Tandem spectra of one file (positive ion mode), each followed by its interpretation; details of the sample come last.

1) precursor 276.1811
m/z 131.070 intensidad 100 C6H11O3+
m/z 59.049 intensidad 58 C3H7O+
m/z 111.081 intensidad 40 C7H11O+
m/z 259.154 intensidad 34 C13H23O5+
m/z 195.138 intensidad 22 C12H19O2+
m/z 113.060 intensidad 17 C6H9O2+
m/z 83.086 intensidad 14 C6H11+
m/z 127.075 intensidad 14 C7H11O2+
m/z 258.112 intensidad 14
m/z 101.060 intensidad 14 C5H9O2+
m/z 115.076 intensidad 14 C6H11O2+
m/z 151.112 intensidad 13 C10H15O+
m/z 241.143 intensidad 13 C13H21O4+
m/z 97.065 intensidad 11 C6H9O+
m/z 153.091 intensidad 11
m/z 147.117 intensidad 10 C11H15+
m/z 177.127 intensidad 8 C12H17O+
m/z 99.081 intensidad 8 C6H11O+
Interpretation: Ion C13H26NO5+, likely [M+NH4]+ of C13H22O5; structure open. Estimated probability 0.88. It comes off at 259 s.

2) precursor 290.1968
m/z 99.044 intensidad 100 C5H7O2+
m/z 170.126 intensidad 33
m/z 97.065 intensidad 31 C6H9O+
m/z 154.095 intensidad 29
m/z 171.102 intensidad 28 C9H15O3+
m/z 216.132 intensidad 27
m/z 101.060 intensidad 27 C5H9O2+
m/z 123.081 intensidad 26 C8H11O+
m/z 124.120 intensidad 24
m/z 214.152 intensidad 23
m/z 172.105 intensidad 23
m/z 169.122 intensidad 22 C10H17O2+
m/z 153.091 intensidad 22 C9H13O2+
m/z 123.117 intensidad 21 C9H15+
m/z 125.096 intensidad 20 C8H13O+
m/z 169.086 intensidad 20
m/z 127.075 intensidad 20 C7H11O2+
m/z 115.076 intensidad 18 C6H11O2+
Interpretation: Ion C14H28NO5+, likely [M+NH4]+ of C14H24O5; structure open. Estimated probability 0.79. It comes off at 251 s.

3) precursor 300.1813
m/z 179.107 intensidad 100 C11H15O2+
m/z 237.149 intensidad 27 C14H21O3+
m/z 300.180 intensidad 18 precursor
m/z 74.096 intensidad 15
m/z 265.143 intensidad 9 C15H21O4+
m/z 111.044 intensidad 8 C6H7O2+
m/z 283.154 intensidad 7 C15H23O5+
m/z 247.134 intensidad 6 C15H19O3+
m/z 89.060 intensidad 6 C4H9O2+
m/z 121.065 intensidad 6 C8H9O+
m/z 283.118 intensidad 6
m/z 137.096 intensidad 5 C9H13O+
m/z 265.111 intensidad 5
m/z 165.091 intensidad 5 C10H13O2+
m/z 133.086 intensidad 5 C6H13O3+
Interpretation: Ion C15H26NO5+, likely [M+NH4]+ of C15H22O5; structure open. Estimated probability 0.76. It comes off at 232 s.

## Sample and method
Organism listed for the study: Cyanobacteria
Instrument: Q Exactive
Preparation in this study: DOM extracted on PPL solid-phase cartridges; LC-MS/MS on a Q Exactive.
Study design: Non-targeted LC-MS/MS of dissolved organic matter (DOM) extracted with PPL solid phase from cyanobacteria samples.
Material: dissolved organic matter PPL extract
Extract: PPL solid phase extraction
Project: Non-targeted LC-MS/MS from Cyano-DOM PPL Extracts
